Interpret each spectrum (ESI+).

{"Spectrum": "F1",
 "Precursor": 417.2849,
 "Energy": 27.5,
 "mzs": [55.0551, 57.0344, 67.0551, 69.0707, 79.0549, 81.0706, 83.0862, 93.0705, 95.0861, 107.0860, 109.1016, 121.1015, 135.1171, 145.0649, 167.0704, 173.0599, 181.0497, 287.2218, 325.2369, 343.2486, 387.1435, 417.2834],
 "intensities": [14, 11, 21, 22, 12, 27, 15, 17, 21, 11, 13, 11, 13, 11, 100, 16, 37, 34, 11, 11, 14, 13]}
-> Tentatively Agaric Acid, CCCCCCCCCCCCCCCCC(C(=O)O)C(O)(CC(=O)O)C(=O)O or a related isomer (C22H40O7, [M+H]+).
Possible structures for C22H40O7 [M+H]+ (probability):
- Agaric Acid, CCCCCCCCCCCCCCCCC(C(=O)O)C(O)(CC(=O)O)C(=O)O (58%)
- other (42%)
Peaks:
- m/z 55.0551 C4H7+
- m/z 57.0344 C3H5O+
- m/z 67.0551 C5H7+
- m/z 69.0707 C5H9+
- m/z 79.0549 C6H7+
- m/z 81.0706 C6H9+
- m/z 83.0862 C6H11+
- m/z 93.0705 C7H9+
- m/z 95.0861 C7H11+
- m/z 107.0860 C8H11+
- m/z 109.1016 C8H13+
- m/z 121.1015 C9H13+
- m/z 135.1171 C10H15+
- m/z 145.0649 C10H9O+
- m/z 167.0704 C9H11O3+
- m/z 173.0599 C11H9O2+
- m/z 181.0497 C9H9O4+
- m/z 287.2218 C16H31O4+
- m/z 343.2486 C19H35O5+
- m/z 417.2834 C22H41O7+ precursor

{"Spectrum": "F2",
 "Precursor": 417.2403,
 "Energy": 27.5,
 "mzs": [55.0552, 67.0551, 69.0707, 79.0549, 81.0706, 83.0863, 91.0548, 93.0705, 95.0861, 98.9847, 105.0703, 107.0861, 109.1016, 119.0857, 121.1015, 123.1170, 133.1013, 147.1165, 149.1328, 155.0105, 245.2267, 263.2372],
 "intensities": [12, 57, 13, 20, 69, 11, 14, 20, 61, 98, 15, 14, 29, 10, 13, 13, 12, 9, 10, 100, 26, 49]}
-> Tentative composition C21H38O6P+.
Possible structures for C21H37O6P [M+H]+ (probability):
- CPA(18:2(9Z,12Z)/0:0), CCCCCC=CCC=CCCCCCCCC(=O)OCC1COP(=O)(O)O1 (43%)
- other (57%)
Peaks:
- m/z 55.0552 C4H7+
- m/z 67.0551 C5H7+
- m/z 69.0707 C5H9+
- m/z 79.0549 C6H7+
- m/z 81.0706 C6H9+
- m/z 83.0863 C6H11+
- m/z 91.0548 C7H7+
- m/z 93.0705 C7H9+
- m/z 95.0861 C7H11+
- m/z 98.9847 H4O4P+
- m/z 105.0703 C8H9+
- m/z 107.0861 C8H11+
- m/z 109.1016 C8H13+
- m/z 119.0857 C9H11+
- m/z 121.1015 C9H13+
- m/z 123.1170 C9H15+
- m/z 133.1013 C10H13+
- m/z 147.1165 C11H15+
- m/z 149.1328 C11H17+
- m/z 155.0105 C3H8O5P+
- m/z 245.2267 C18H29+
- m/z 263.2372 C18H31O+

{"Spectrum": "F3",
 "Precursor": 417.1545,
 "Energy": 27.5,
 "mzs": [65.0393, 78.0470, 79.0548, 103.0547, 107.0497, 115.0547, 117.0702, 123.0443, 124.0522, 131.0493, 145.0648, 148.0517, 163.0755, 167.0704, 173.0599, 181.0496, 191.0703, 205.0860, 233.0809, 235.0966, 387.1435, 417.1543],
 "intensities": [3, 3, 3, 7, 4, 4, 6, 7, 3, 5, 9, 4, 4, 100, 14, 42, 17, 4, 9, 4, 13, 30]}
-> [M+H-H2O]+ of C22H26O9; best candidate, uncertain: Ciwujiatone, COc1cc(C(=O)C2COC(c3cc(OC)c(O)c(OC)c3)C2CO)cc(OC)c1O. Likely class: Furanoid lignans.
Possible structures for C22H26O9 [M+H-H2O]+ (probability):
- Ciwujiatone, COc1cc(C(=O)C2COC(c3cc(OC)c(O)c(OC)c3)C2CO)cc(OC)c1O (57%)
- COc1cc(C2OCC3C2COC3(O)c2cc(OC)c(O)c(OC)c2)cc(OC)c1O (in silico) (3%)
- other (40%)
Peaks:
- m/z 103.0547 C8H7+
- m/z 117.0702 C9H9+
- m/z 123.0443 C7H7O2+
- m/z 131.0493 C9H7O+
- m/z 145.0648 C10H9O+
- m/z 163.0755 C10H11O2+
- m/z 167.0704 C9H11O3+
- m/z 173.0599 C11H9O2+
- m/z 181.0496 C9H9O4+
- m/z 191.0703 C11H11O3+
- m/z 233.0809 C13H13O4+
- m/z 417.1543 C22H25O8+ precursor

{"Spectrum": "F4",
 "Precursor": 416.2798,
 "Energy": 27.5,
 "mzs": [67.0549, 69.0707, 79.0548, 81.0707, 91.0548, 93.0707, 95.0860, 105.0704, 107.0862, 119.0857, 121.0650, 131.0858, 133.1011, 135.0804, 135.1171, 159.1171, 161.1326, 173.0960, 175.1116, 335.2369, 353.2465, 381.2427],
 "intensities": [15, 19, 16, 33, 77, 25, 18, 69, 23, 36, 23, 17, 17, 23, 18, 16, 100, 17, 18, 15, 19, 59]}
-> Likely formula C25H34O4 ([M+NH4]+, ion C25H38NO4+).
Peaks:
- m/z 67.0549 C5H7+
- m/z 69.0707 C5H9+
- m/z 79.0548 C6H7+
- m/z 81.0707 C6H9+
- m/z 91.0548 C7H7+
- m/z 93.0707 C7H9+
- m/z 95.0860 C7H11+
- m/z 105.0704 C8H9+
- m/z 107.0862 C8H11+
- m/z 119.0857 C9H11+
- m/z 121.0650 C8H9O+
- m/z 131.0858 C10H11+
- m/z 133.1011 C10H13+
- m/z 135.0804 C9H11O+
- m/z 135.1171 C10H15+
- m/z 159.1171 C12H15+
- m/z 161.1326 C12H17+
- m/z 173.0960 C12H13O+
- m/z 175.1116 C12H15O+
- m/z 335.2369 C24H31O+
- m/z 381.2427 C25H33O3+

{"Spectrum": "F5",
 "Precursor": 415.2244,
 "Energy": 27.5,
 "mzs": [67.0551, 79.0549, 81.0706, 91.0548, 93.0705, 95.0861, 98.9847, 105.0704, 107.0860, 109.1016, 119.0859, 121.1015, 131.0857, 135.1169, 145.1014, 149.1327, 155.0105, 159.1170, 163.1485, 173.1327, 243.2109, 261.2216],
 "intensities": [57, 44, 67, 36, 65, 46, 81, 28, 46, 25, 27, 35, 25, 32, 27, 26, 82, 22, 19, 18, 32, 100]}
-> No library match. Formula candidates: C21H36O6P+ (83% of fragment height); C26H32NaO3+ (83% of fragment height). If right, neutral C21H35O6P, [M+H]+. Under C21H36O6P+: fragment formulas: 261.2216 C18H29O+, 243.2109 C18H27+, 173.1327 C13H17+, 163.1485 C12H19+, 159.1170 C12H15+, 155.0105 C3H8O5P+, 149.1327 C11H17+, 145.1014 C11H13+, 135.1169 C10H15+, 131.0857 C10H11+, 121.1015 C9H13+, 119.0859 C9H11+, 109.1016 C8H13+, 107.0860 C8H11+, 105.0704 C8H9+, 98.9847 H4O4P+, 95.0861 C7H11+, 93.0705 C7H9+, 91.0548 C7H7+, 81.0706 C6H9+, 79.0549 C6H7+, 67.0551 C5H7+.

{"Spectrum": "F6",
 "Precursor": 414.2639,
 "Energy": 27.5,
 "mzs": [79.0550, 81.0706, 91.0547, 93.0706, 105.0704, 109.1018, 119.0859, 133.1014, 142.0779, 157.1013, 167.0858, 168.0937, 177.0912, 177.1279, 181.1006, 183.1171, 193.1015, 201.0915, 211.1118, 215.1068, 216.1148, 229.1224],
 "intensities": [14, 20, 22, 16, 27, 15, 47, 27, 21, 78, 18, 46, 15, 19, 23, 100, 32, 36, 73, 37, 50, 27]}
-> Tentative composition C25H36NO4+.
Peaks:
- m/z 79.0550 C6H7+
- m/z 81.0706 C6H9+
- m/z 91.0547 C7H7+
- m/z 93.0706 C7H9+
- m/z 105.0704 C8H9+
- m/z 109.1018 C8H13+
- m/z 119.0859 C9H11+
- m/z 133.1014 C10H13+
- m/z 142.0779 C11H10+•
- m/z 157.1013 C12H13+
- m/z 167.0858 C13H11+
- m/z 168.0937 C13H12+•
- m/z 177.0912 C11H13O2+
- m/z 177.1279 C12H17O+
- m/z 183.1171 C14H15+
- m/z 193.1015 C15H13+
- m/z 201.0915 C13H13O2+
- m/z 211.1118 C15H15O+
- m/z 215.1068 C14H15O2+
- m/z 216.1148 C14H16O2+•
- m/z 229.1224 C15H17O2+

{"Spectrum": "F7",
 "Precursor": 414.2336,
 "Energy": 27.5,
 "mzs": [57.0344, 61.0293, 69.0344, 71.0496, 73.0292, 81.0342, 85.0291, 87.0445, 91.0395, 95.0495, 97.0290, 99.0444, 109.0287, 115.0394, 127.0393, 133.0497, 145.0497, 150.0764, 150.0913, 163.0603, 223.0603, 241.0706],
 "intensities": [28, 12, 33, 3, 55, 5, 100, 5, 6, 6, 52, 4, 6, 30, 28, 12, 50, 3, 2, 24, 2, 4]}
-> Tentatively hexyl 6-O-pentopyranosylhexopyranoside, CCCCCCOC1OC(COC2OCC(O)C(O)C2O)C(O)C(O)C1O or a related isomer (C17H32O10, [M+NH4]+). Likely class: Fatty Acyls.
Possible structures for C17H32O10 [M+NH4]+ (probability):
- hexyl 6-O-pentopyranosylhexopyranoside, CCCCCCOC1OC(COC2OCC(O)C(O)C2O)C(O)C(O)C1O (62%)
- 1-Hexanol arabinosylglucoside, CCCCCCOC1OC(COC2OC(CO)C(O)C2O)C(O)C(O)C1O (3%)
- other (35%)
Peaks:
- m/z 57.0344 C3H5O+
- m/z 61.0293 C2H5O2+
- m/z 69.0344 C4H5O+
- m/z 73.0292 C3H5O2+
- m/z 81.0342 C5H5O+
- m/z 85.0291 C4H5O2+
- m/z 87.0445 C4H7O2+
- m/z 91.0395 C3H7O3+
- m/z 95.0495 C6H7O+
- m/z 97.0290 C5H5O2+
- m/z 99.0444 C5H7O2+
- m/z 109.0287 C6H5O2+
- m/z 115.0394 C5H7O3+
- m/z 127.0393 C6H7O3+
- m/z 133.0497 C5H9O4+
- m/z 145.0497 C6H9O4+
- m/z 163.0603 C6H11O5+

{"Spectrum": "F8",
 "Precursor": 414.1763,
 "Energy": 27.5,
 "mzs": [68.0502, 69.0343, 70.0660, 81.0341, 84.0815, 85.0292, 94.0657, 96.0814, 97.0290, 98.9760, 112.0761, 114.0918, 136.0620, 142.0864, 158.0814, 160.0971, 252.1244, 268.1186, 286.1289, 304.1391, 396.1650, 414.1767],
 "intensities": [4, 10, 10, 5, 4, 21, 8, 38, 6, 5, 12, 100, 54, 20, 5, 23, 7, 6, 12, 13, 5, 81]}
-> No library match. Formula: undetermined. Fragments with one fitting formula: 160.0971 C7H14NO3+, 142.0864 C7H12NO2+, 136.0620 C5H6N5+, 114.0918 C6H12NO+, 112.0761 C6H10NO+, 97.0290 C5H5O2+, 96.0814 C6H10N+, 94.0657 C6H8N+. Possible markers: 136.0620 (protonated adenine).

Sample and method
Organism listed for the study: Laurus nobilis
Mass spectrometer: Q Exactive
Dataset: Reference metabolome of Laurus nobilis, several tissues, redundant spectra removed
